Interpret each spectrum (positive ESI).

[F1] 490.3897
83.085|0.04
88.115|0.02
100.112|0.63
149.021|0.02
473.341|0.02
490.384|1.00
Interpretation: Tentative formulas, best first: C27H56NO4S+ (score 0.08, explains 56%). By mass alone: 100.112 C6H14N+. Observed at 7.9 min.

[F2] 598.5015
95.087|0.02
135.113|0.02
155.141|0.01
183.171|0.01
299.223|0.21 C17H31O4+
325.236|0.04 C19H33O4+
327.248|0.03
353.273|0.12
355.286|0.05 C21H39O4+
381.301|0.03 C23H41O4+
383.306|0.01
409.330|0.39 C25H45O4+
411.342|0.02
437.350|0.01
465.390|0.02
465.403|0.02
493.426|0.42 C31H57O4+
506.559|0.01
521.454|0.02 C33H61O4+ (loss of C2H7NO2)
563.500|0.03
581.476|0.04 C35H65O6+ (loss of NH3)
598.503|1.00 precursor
Interpretation: Likely formula C35H64O6 ([M+NH4]+, ion C35H68NO6+). Observed at 7.4 min.

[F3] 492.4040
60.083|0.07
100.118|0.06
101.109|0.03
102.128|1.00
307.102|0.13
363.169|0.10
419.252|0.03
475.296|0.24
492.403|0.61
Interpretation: Tentative formulas, best first: C30H54NO4+ (score 0.11, explains 30%). By mass alone: 102.128 C6H16N+. Observed at 7.5 min.

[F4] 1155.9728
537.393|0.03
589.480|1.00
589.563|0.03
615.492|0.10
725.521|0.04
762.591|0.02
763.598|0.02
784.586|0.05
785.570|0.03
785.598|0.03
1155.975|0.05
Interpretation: Ion formula C70H132NaO10+; adduct and structure open. This ion alone may not settle the call. Some main peaks are unassigned, so the spectrum may be mixed. Observed at 7.5 min.

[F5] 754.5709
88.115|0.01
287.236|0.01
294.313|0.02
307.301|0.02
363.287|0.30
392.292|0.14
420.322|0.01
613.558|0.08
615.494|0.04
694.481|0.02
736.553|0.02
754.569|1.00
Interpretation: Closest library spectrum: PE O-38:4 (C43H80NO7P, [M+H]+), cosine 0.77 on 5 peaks; too weak to name it. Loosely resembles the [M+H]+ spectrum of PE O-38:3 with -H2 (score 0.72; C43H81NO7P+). Tentative formulas, best first: C41H82NNaO7P+ (score 0.11, explains 77%). Observed at 7.6 min.

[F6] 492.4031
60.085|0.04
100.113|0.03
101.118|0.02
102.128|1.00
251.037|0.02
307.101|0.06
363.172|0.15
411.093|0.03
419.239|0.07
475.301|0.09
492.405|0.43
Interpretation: Tentative formulas, best first: C30H54NO4+ (score 0.18, explains 36%). By mass alone: 102.128 C6H16N+. Observed at 8.0 min.

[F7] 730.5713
247.236|0.01
294.313|0.01
339.289|0.36 C21H39O3+
341.305|0.01
392.292|0.20 C20H43NO4P+
462.297|0.02 C23H45NO6P+
589.554|0.10 C39H73O3+
670.446|0.01
670.473|0.02
712.565|0.01
730.572|1.00 precursor
Interpretation: Tentatively the lipid PE O-36:2 (C41H80NO7P, [M+H]+). Observed at 7.8 min.

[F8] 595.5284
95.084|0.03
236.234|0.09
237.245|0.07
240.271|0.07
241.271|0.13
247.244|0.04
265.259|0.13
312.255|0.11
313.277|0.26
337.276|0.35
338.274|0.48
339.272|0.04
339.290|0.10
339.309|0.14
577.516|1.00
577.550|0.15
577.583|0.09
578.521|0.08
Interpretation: Likely formula C37H70O5 ([M+H]+, ion C37H71O5+). Observed at 8.0 min.

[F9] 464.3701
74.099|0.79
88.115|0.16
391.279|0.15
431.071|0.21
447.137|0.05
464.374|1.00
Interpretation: Tentative composition C28H50NO4+. A better scan would help confirm this. Observed at 7.7 min.

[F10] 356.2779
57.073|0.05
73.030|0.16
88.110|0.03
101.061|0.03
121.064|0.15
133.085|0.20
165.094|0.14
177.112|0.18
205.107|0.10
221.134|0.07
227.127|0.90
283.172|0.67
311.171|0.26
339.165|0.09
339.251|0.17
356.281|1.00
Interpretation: Tentatively CC(C)(C)CC(C)(C)c1ccc(OCCOCCOCCO)cc1 or a related isomer (C20H34O4, [M+NH4]+). Observed at 7.9 min.

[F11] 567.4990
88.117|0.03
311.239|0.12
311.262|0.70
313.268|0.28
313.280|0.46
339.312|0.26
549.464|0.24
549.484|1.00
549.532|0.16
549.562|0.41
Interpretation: Ion formula C35H67O5+; adduct and structure open. A better scan would help confirm this. Observed at 7.5 min.

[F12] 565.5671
281.293|0.07
282.280|0.25 C18H36NO+
299.303|0.09
309.323|0.09
310.311|0.26 C20H40NO+
310.334|0.02
327.326|0.01
327.353|0.03
361.187|0.13
362.199|0.01
378.370|0.02
565.569|1.00 precursor
Interpretation: Tentatively N-[2-(hexadecanoylamino)ethyl]octadecanamide, CCCCCCCCCCCCCCCCCC(=O)NCCNC(=O)CCCCCCCCCCCCCCC or a related isomer (C36H72N2O2, [M+H]+). A better scan would help confirm this. Observed at 7.7 min.
Structure candidates for C36H72N2O2 [M+H]+, most likely first: N-[2-(hexadecanoylamino)ethyl]octadecanamide, CCCCCCCCCCCCCCCCCC(=O)NCCNC(=O)CCCCCCCCCCCCCCC: 0.69; none of these: 0.31

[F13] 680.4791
439.202|0.07 C26H32O4P+
495.265|0.25 C30H40O4P+
551.327|0.27 C34H48O4P+
607.389|0.37 C38H56O4P+ (loss of C4H11N)
663.452|1.00 C42H64O4P+ (loss of NH3)
680.477|0.12 precursor
Interpretation: [M+NH4]+ of C42H63O4P, probably Tris(2,4-di-tert-butylphenyl)phosphate, CC(C)(C)c1ccc(OP(=O)(Oc2ccc(C(C)(C)C)cc2C(C)(C)C)Oc2ccc(C(C)(C)C)cc2C(C)(C)C)c(C(C)(C)C)c1. Class: Organic phosphoric acids and derivatives. Observed at 7.6 min.
Structure candidates for C42H63O4P [M+NH4]+, most likely first: Tris(2,4-di-tert-butylphenyl)phosphate, CC(C)(C)c1ccc(OP(=O)(Oc2ccc(C(C)(C)C)cc2C(C)(C)C)Oc2ccc(C(C)(C)C)cc2C(C)(C)C)c(C(C)(C)C)c1: 0.73; tris(3,5-ditert-butylphenyl) phosphate, CC(C)(C)c1cc(OP(=O)(Oc2cc(C(C)(C)C)cc(C(C)(C)C)c2)Oc2cc(C(C)(C)C)cc(C(C)(C)C)c2)cc(C(C)(C)C)c1: 0.04; none of these: 0.23

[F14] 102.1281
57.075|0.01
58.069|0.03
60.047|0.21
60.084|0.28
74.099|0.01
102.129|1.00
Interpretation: Tentative composition C6H16N+. Observed at 7.8 min.

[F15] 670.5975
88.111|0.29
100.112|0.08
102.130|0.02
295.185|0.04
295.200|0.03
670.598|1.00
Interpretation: Tentative composition C40H80NO6+. A better scan would help confirm this. Observed at 7.8 min.

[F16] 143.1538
59.063|0.15
83.046|0.02
84.082|0.09 C5H10N+ (loss of C3H9N)
101.107|0.13 C5H13N2+ (loss of C3H6)
101.117|0.02
102.090|0.01
125.063|0.01
143.154|1.00 precursor
Interpretation: Likely formula C8H18N2 ([M+H]+, ion C8H19N2+). Class: Organonitrogen compounds. Observed at 7.5 min.
Structure candidates for C8H18N2 [M+H]+, most likely first: N,N'-di(propan-2-yl)ethene-1,2-diamine, CC(C)NC=CNC(C)C: 0.06; N,N'-di(propan-2-yl)ethanimidamide, CC(=NC(C)C)NC(C)C: 0.06; none of these: 0.88

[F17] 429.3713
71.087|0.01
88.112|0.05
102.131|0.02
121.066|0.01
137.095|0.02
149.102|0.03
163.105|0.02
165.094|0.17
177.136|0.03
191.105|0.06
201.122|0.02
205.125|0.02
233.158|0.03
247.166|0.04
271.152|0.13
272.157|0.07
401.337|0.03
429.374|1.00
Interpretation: Tentative composition C29H49O2+. Observed at 7.7 min.

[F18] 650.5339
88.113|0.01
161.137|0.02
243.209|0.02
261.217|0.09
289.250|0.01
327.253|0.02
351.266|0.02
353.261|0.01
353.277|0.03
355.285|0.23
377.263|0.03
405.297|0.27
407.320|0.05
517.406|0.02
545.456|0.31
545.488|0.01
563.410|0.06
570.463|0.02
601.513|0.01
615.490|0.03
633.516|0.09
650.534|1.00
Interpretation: Ion formula C39H72NO6+; adduct and structure open. A better scan would help confirm this. Observed at 7.7 min.

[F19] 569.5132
313.276|0.12
551.506|1.00 C35H67O4+ (loss of H2O)
552.488|0.08
Interpretation: Tentative composition C35H69O5+. Observed at 7.9 min.

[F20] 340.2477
57.074|0.08
73.030|0.03
87.045|0.06
88.113|0.01
102.125|0.05
102.133|0.02
103.039|0.07 C4H7O3+
113.129|0.08
133.096|0.18
165.092|0.06 C10H13O2+
171.082|0.08
211.097|0.67 C11H15O4+
253.166|0.05
295.095|0.08
340.248|1.00 precursor
Interpretation: Tentative composition C19H34NO4+. Observed at 8.0 min.

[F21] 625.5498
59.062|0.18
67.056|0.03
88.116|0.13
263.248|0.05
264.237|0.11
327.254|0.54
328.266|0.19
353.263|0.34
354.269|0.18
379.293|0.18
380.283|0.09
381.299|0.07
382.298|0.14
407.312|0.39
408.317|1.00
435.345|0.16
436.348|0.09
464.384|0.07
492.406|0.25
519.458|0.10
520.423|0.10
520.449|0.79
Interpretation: Ion formula C37H73N2O5+; adduct and structure open. This ion alone may not settle the call. Observed at 7.5 min.

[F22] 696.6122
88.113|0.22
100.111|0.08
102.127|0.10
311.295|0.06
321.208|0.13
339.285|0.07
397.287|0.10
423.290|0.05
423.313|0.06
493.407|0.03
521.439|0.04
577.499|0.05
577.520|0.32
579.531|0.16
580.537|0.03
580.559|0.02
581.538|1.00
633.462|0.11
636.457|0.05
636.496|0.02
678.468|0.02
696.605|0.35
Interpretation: By mass alone: 102.127 C6H16N+, 100.111 C6H14N+, 88.113 C5H14N+. Observed at 7.9 min.

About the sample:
Organism: Homo sapiens
Material: subcutaneous adipose tissue
Treatment: one hour after acute exercise
Method: QTOF positive mode
Dataset: Metabolomics Workbench ST000777 - GNPS - Metabolic Adaptations to Chronic and Acute Exercise in Overweight Adults (ATX-Study) preliminary data
MassIVE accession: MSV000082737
